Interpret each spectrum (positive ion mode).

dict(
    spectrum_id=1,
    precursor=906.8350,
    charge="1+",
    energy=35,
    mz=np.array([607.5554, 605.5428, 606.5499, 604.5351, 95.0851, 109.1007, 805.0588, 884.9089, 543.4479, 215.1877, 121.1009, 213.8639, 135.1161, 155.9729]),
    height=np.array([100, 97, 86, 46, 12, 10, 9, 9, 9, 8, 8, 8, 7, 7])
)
Formula: undetermined. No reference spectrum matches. Retention 2.0 min.

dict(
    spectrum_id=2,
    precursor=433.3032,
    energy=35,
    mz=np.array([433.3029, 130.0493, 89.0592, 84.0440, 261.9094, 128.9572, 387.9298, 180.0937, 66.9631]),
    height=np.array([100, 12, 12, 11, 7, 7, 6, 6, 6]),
    assignment=["C25H41N2O4+ (precursor)", "C5H8NO3+", "", "C4H6NO+", "", "", "", "", ""]
)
Likely formula C25H40N2O4 ([M+H]+, ion C25H41N2O4+). This scan alone may not settle the call. Retention 2.3 min.

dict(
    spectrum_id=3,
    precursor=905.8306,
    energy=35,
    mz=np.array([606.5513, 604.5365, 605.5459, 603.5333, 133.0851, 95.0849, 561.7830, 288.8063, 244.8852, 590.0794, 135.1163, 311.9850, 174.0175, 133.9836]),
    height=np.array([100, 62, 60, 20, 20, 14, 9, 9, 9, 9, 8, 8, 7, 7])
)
Composition C57H110NO6+; not identified further. What was isolated is the M+1 isotope of that ion. Retention 2.3 min.

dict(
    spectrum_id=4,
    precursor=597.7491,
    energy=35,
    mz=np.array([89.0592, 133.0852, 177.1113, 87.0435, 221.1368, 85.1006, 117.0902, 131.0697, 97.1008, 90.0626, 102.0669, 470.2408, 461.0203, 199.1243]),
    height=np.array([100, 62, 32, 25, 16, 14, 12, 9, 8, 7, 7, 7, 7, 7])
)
Formula: undetermined. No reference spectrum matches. The spectrum may be mixed. Retention 2.0 min.

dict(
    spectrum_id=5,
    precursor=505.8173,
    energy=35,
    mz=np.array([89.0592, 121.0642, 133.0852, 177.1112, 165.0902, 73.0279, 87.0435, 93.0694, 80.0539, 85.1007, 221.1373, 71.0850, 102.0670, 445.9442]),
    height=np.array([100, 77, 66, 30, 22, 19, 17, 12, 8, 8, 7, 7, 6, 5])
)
Formula: undetermined. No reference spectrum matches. The spectrum may be mixed. Retention 2.2 min.

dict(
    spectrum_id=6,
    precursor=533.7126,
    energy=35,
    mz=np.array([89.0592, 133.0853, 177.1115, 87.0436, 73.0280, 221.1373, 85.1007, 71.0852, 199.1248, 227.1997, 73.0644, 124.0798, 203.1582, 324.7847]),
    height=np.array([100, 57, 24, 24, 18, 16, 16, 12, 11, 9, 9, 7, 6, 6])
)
Formula: undetermined. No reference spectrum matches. Retention 2.0 min.

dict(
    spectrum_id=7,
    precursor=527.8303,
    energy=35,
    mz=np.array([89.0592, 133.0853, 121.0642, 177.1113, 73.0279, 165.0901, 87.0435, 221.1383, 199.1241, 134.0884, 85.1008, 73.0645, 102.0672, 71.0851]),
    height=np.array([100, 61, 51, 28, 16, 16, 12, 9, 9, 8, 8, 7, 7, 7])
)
Formula: undetermined. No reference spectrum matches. The spectrum may be mixed. Retention 2.3 min.

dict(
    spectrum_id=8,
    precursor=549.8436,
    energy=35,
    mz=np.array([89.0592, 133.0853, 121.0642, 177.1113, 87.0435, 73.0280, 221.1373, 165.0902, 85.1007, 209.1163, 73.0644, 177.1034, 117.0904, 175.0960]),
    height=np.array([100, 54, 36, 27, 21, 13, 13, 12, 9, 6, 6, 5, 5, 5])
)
Formula: undetermined. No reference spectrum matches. The spectrum may be mixed. Retention 2.3 min.

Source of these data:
Sample origin: Homo sapiens
Instrument: Obitrap ID-X Tribrid
Sample metadata: method: HILIC, positive ESI, metabolomics; clinical group: deceased body donor; material: tibial bone; time: 2-10 days (fresh, pre-placement); decomposition stage: Fresh
Title: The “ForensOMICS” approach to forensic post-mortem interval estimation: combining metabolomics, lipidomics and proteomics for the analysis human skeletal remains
